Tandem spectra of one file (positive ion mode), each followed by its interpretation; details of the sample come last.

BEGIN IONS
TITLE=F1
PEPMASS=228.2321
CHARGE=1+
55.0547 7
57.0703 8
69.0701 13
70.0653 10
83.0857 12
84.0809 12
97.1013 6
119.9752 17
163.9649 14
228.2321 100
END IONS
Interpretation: Fragments: 84.0809 C5H10N+, 83.0857 C6H11+, 69.0701 C5H9+. C14H30NO+; most likely C14H29NO as [M+H]+. No structure assigned. Confidence 0.89. tR 321 s.

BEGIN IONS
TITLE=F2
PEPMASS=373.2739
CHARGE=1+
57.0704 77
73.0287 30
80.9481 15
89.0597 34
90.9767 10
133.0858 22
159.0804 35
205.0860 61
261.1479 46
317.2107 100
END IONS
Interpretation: Neutral losses: C4H8 to 317.2107. Peaks explained: 317.2107 C20H29O3+, 57.0704 C4H9+. C24H37O3+; most likely C24H36O3 as [M+H]+. No structure assigned. Confidence 0.78. tR 313 s.

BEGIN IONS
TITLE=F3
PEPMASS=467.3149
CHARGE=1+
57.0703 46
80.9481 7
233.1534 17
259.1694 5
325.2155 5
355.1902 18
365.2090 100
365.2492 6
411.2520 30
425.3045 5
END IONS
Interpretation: Neutral losses: C4H8 to 411.2520. Ion formula C30H43O4+; adduct and structure open. This scan alone may not settle the call. Confidence 0.92. tR 317 s.

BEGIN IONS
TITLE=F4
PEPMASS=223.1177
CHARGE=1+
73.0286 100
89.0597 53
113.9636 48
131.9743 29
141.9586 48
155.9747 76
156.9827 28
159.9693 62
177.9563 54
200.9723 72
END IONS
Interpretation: Peaks explained: 89.0597 C4H9O2+, 73.0286 C3H5O2+. Tentatively 2-[2-[2-(2-hydroxyethoxy)ethoxy]ethoxy]ethyl formate, O=COCCOCCOCCOCCO (C9H18O6, [M+H]+). Some main peaks are unassigned, so the spectrum may be mixed. tR 313 s.

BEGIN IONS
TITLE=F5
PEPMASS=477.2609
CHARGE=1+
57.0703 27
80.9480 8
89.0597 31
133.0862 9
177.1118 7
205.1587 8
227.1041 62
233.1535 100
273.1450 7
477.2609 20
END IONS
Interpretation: Fragments with one fitting formula: 133.0862 C6H13O3+, 89.0597 C4H9O2+, 57.0703 C4H9+. Commonly read as 89.0597 (polyethylene glycol unit), though other structures fit. Formula candidates: C28H38NaO5+ 0.11. tR 316 s.

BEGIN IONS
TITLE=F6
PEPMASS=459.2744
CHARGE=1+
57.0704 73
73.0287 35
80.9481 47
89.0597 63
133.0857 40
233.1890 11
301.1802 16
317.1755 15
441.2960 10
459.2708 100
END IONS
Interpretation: Ion formula probably C27H39O6+. This scan alone may not settle the call. Confidence 0.63. tR 316 s.

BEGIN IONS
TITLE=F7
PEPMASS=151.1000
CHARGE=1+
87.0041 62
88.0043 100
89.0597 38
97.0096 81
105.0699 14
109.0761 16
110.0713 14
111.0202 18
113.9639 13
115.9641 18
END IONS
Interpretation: Fragments with one fitting formula: 105.0699 C8H9+. tR 314 s.

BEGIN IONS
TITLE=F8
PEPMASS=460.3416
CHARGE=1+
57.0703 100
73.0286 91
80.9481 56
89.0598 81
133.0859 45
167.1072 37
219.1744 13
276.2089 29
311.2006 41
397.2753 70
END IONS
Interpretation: C28H46NO4+; most likely C28H42O4 as [M+NH4]+. No structure assigned. This scan alone may not settle the call. Confidence 0.83. tR 312 s.

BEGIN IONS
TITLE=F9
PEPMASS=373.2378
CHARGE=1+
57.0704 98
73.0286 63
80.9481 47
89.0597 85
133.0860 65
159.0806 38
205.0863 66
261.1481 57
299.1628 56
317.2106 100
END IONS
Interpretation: Peaks explained: 317.2106 C20H29O3+, 205.0863 C12H13O3+, 73.0286 C3H5O2+, 57.0704 C4H9+. C23H33O4+; most likely C23H32O4 as [M+H]+. No structure assigned. Confidence 0.84. tR 317 s.

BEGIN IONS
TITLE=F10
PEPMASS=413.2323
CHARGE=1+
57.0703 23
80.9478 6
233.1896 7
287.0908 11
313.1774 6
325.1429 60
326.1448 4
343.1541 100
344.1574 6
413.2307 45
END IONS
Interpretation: Assigned ions: 343.1541 C20H23O5+, 325.1429 C20H21O4+, 287.0908 C16H15O5+, 233.1896 C16H25O+, 57.0703 C4H9+. C25H33O5+; most likely C25H32O5 as [M+H]+. No structure assigned. Confidence 0.76. tR 313 s.

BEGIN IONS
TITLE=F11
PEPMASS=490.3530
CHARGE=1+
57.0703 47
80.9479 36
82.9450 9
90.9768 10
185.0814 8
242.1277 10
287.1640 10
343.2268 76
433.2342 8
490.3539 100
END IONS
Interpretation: Ion formula probably C29H48NO5+. Confidence 0.50. tR 317 s.

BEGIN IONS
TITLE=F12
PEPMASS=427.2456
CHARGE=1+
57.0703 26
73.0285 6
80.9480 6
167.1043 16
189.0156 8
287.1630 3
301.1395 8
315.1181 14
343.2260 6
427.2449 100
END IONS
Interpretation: Peaks explained: 301.1395 C16H22NaO4+, 189.0156 C8H6NaO4+, 167.1043 C8H16NaO2+, 73.0285 C3H5O2+, 57.0703 C4H9+. Ion formula probably C24H36NaO5+. Confidence 0.65. tR 317 s.
Candidates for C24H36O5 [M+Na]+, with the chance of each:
- 2-O-octanoyl 1-O-octyl benzene-1,2-dicarboxylate, CCCCCCCCOC(=O)c1ccccc1C(=O)OC(=O)CCCCCCC: 14%
- CCCCC(CC)COC(=O)c1ccccc1C(=O)OC(=O)C(CC)CCCC (in silico): 9%
- other: 77%

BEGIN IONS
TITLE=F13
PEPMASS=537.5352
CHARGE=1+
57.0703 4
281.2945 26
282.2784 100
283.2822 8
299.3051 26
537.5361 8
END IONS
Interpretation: Peaks explained: 299.3051 C18H39N2O+, 282.2784 C18H36NO+, 281.2945 C18H37N2+. Tentatively N-[2-(hexadecanoylamino)ethyl]hexadecanamide, CCCCCCCCCCCCCCCC(=O)NCCNC(=O)CCCCCCCCCCCCCCC or a related isomer (C34H68N2O2, [M+H]+). Confidence 0.68. tR 320 s.
Candidates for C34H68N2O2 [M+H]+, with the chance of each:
- N-[2-(hexadecanoylamino)ethyl]hexadecanamide, CCCCCCCCCCCCCCCC(=O)NCCNC(=O)CCCCCCCCCCCCCCC: 68%
- other: 32%

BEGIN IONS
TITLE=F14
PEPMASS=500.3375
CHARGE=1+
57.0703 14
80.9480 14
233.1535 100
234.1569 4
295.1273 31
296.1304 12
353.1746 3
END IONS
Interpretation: Main product ions: 233.1535 C15H21O2+, 57.0703 C4H9+. Ion formula probably C30H46NO5+. Confidence 0.55. tR 315 s.

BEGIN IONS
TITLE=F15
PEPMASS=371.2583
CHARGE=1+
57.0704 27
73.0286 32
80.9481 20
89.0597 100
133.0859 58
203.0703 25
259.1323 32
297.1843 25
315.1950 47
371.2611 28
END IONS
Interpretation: Neutral losses: C4H8 to 315.1950. Ion formula probably C24H35O3+. This scan alone may not settle the call. Confidence 0.77. tR 320 s.

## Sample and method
Source given for the study: environmental samples
MS platform: Q Exactive
Preparation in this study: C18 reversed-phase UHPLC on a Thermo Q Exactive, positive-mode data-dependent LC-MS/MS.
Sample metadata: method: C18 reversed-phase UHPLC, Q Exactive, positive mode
Study: EMP 500 Metabolomics
Tags: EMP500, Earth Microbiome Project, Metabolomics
